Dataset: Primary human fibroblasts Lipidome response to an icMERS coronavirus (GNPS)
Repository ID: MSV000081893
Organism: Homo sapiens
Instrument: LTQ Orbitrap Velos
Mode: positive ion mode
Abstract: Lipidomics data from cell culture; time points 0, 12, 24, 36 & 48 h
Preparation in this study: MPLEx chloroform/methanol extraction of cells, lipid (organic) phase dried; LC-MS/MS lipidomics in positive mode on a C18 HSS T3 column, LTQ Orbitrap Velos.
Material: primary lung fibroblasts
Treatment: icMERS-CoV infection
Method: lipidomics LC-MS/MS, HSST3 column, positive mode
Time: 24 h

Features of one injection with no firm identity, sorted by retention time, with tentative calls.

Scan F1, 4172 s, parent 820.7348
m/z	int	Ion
521.5979	27	C37H77+
522.5806	47
547.6384	12
548.6215	24
549.6251	49
550.5957	100	C37H76NO+
551.2882	4
575.6461	15	C41H83+
576.6344	37
804.8627	32
Call: Ion formula C51H98NO6+; adduct and structure open. This scan alone may not settle the call. (p = 0.95)

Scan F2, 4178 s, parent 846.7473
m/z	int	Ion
547.5538	55
549.5826	10
573.6106	7
575.5797	100	C39H75O2+
601.5614	7
829.1510	4
829.8513	32
Call: Ion C53H100NO6+, likely [M+NH4]+ of C53H96O6; structure open. Class: Glycerolipids. This scan alone may not settle the call. (p = 0.92)

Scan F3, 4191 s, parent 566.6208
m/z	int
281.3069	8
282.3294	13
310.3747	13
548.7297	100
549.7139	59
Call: Ion formula C38H80NO+; adduct and structure open. This scan alone may not settle the call.

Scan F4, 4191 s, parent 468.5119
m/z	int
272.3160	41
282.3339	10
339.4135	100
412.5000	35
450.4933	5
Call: Ion formula C31H66NO+; adduct and structure open. This scan alone may not settle the call. Some main peaks are unassigned, so the spectrum may be mixed.

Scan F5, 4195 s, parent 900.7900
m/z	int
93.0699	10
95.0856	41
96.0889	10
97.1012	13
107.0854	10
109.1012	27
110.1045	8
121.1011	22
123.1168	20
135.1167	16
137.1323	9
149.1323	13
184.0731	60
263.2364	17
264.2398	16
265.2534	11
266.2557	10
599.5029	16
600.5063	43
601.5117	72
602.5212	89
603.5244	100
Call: Fragments with one fitting formula: 97.1012 C7H13+, 95.0856 C7H11+. No confident formula. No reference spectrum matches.

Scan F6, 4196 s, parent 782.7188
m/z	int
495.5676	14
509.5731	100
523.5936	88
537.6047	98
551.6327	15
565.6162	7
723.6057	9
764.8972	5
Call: Ion formula probably C48H96NO6+.

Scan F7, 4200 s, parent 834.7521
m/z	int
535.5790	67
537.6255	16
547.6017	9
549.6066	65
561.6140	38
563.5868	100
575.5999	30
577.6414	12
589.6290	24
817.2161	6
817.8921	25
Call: Ion formula C52H100NO6+; adduct and structure open. This scan alone may not settle the call.

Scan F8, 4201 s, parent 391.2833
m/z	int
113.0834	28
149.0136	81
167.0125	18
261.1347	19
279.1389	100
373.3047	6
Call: Ion formula probably C24H39O4+. This scan alone may not settle the call. Some main peaks are unassigned, so the spectrum may be mixed.

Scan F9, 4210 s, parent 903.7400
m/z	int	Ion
571.5342	6	C35H71O5+
573.5882	9	C38H78NaO+
574.5908	12
575.6244	5
597.6087	14
599.6151	12
601.6199	7	C40H82NaO+
619.6886	4
621.6129	73	C41H81O3+
622.6174	7
623.6031	100
624.6749	9
625.7248	9
645.5664	7	C45H73O2+
646.6035	28
647.6187	22	C46H79O+
649.6388	12
885.1866	6
886.1257	8
886.9995	6
Call: Ion C57H100NaO6+, likely [M+Na]+ of C57H100O6; structure open. This scan alone may not settle the call. (p = 0.85)

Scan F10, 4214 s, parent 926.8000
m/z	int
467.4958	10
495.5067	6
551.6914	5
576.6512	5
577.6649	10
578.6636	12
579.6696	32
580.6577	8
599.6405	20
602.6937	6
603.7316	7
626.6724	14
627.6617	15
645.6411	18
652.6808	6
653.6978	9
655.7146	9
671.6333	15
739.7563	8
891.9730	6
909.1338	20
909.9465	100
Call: Ion formula probably C59H106NO6+. The selected precursor is its M+2 isotope peak.

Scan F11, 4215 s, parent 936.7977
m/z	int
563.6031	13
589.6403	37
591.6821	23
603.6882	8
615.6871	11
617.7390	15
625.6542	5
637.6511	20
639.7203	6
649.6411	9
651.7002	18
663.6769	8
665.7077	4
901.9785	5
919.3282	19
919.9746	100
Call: Ion formula probably C60H106NO6+.

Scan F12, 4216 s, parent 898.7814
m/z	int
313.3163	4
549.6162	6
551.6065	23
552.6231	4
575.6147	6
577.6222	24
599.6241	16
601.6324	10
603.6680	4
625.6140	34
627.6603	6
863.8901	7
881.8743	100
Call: Ion formula probably C57H104NO6+.

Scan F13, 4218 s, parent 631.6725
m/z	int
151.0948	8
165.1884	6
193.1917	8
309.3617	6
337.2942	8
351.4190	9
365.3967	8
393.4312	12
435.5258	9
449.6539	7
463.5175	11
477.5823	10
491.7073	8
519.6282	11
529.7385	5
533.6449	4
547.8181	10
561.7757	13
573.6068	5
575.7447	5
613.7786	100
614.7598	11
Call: Ion formula C44H87O+; adduct and structure open. Another ion of the same compound would help confirm this.

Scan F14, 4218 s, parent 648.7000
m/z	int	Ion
312.3258	2	C20H42NO+
326.3414	1	C21H44NO+
340.3573	12	C22H46NO+
341.3605	1
354.3728	1	C23H48NO+
648.7008	100	precursor
Call: [M+H]+ of C44H89NO; a weak lead is N-docosyldocosanamide, CCCCCCCCCCCCCCCCCCCCCCNC(=O)CCCCCCCCCCCCCCCCCCCCC or something close to it. (p = 0.51).
Chance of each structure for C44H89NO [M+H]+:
- N-docosyldocosanamide, CCCCCCCCCCCCCCCCCCCCCCNC(=O)CCCCCCCCCCCCCCCCCCCCC 51%
- something else 49%

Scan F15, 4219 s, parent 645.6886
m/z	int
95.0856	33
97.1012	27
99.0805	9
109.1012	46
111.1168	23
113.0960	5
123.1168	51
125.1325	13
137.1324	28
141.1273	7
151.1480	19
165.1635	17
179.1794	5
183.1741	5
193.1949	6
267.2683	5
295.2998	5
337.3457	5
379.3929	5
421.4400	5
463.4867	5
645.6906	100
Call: Fragments with one fitting formula: 125.1325 C9H17+, 111.1168 C8H15+, 97.1012 C7H13+, 95.0856 C7H11+. Tentative formulas, best first: C45H89O+ 0.21. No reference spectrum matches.

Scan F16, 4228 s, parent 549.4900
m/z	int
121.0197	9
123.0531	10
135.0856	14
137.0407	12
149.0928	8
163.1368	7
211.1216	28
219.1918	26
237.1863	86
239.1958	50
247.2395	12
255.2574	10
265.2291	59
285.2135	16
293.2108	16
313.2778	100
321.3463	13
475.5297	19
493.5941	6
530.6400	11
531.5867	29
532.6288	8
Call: Ion formula C35H65O4+; adduct and structure open. This scan alone may not settle the call.

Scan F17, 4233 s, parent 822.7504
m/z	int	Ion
521.5763	8
523.6006	36
549.5975	100	C38H77O+
551.6056	88
577.6549	36
805.9033	10
Call: Ion formula probably C51H100NO6+. (p = 0.86)

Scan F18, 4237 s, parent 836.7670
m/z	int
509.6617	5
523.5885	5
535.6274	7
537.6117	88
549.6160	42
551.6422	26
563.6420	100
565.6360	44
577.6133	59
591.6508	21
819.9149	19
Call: Ion formula C52H102NO6+; adduct and structure open. This scan alone may not settle the call.

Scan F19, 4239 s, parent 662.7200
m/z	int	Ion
97.1012	2	C7H13+
109.1011	2	C8H13+
284.2941	24	C18H38NO+
312.3250	2	C20H42NO+
340.3567	39	C22H46NO+
356.3878	11	C23H50NO+
662.7157	100	precursor
Call: Ion formula probably C45H92NO+. (p = 0.67).
Chance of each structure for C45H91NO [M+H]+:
- CCCCCCCCCCCCCCCCCCCCCCCNC(=O)CCCCCCCCCCCCCCCCCCCCC (in silico) 17%
- something else 83%

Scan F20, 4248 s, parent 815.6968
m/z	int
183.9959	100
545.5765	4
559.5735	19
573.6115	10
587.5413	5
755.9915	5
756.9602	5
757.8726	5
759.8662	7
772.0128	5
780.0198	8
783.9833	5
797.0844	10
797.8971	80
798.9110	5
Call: Ion formula probably C47H96N2O6P+. This scan alone may not settle the call.

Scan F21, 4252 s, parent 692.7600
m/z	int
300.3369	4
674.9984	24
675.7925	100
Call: Reads as inorganic or metal-containing ion. This scan alone may not settle the call. (p = 0.78)

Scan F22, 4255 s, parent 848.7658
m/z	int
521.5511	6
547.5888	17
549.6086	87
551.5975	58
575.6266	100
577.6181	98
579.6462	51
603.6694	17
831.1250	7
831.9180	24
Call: Ion formula C53H102NO6+; adduct and structure open. This scan alone may not settle the call.
